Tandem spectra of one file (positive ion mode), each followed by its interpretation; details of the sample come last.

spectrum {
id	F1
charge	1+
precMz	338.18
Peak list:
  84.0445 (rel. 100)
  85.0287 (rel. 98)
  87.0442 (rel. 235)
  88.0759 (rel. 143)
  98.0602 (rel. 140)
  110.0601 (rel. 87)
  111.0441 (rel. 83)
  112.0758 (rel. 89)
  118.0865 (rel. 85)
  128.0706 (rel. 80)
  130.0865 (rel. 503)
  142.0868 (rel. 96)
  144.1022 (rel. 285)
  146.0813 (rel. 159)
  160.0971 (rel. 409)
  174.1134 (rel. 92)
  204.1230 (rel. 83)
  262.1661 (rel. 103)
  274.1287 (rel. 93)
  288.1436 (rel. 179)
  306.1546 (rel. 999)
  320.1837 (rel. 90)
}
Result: Small ions: 174.1134 C8H16NO3+, 160.0971 C7H14NO3+, 146.0813 C6H12NO3+, 144.1022 C7H14NO2+, 142.0868 C7H12NO2+, 130.0865 C6H12NO2+, 128.0706 C6H10NO2+, 118.0865 C5H12NO2+, 112.0758 C6H10NO+, 111.0441 C6H7O2+, 110.0601 C6H8NO+, 98.0602 C5H8NO+, 88.0759 C4H10NO+, 87.0442 C4H7O2+, 85.0287 C4H5O2+, 84.0445 C4H6NO+. Retention 40 s.

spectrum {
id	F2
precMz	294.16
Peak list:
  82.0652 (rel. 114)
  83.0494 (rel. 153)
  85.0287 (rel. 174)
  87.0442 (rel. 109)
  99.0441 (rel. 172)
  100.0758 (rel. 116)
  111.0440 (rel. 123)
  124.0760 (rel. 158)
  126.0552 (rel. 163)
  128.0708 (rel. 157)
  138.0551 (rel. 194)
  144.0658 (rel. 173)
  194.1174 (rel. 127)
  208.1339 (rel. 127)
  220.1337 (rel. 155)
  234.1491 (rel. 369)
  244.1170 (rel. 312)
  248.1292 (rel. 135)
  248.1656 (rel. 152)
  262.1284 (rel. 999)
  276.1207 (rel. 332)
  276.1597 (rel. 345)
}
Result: Small ions: 144.0658 C6H10NO3+, 128.0708 C6H10NO2+, 100.0758 C5H10NO+, 87.0442 C4H7O2+, 85.0287 C4H5O2+, 83.0494 C5H7O+, 82.0652 C5H8N+. Retention 40 s.

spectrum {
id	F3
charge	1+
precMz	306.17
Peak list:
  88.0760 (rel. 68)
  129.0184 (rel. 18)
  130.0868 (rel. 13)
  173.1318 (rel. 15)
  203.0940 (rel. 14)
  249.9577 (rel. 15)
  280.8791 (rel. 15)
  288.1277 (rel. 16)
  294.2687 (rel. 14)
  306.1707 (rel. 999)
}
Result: Small ions: 173.1318 C13H17+, 130.0868 C6H12NO2+, 88.0760 C4H10NO+. Retention 45 s.

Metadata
Source given for the study: environmental samples
Acquired on: Q Exactive
Study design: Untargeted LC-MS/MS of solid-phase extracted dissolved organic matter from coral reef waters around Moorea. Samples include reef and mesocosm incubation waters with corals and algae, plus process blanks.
Extract: solid-phase extraction (PPL)
Setting: coral reef, Moorea
Material: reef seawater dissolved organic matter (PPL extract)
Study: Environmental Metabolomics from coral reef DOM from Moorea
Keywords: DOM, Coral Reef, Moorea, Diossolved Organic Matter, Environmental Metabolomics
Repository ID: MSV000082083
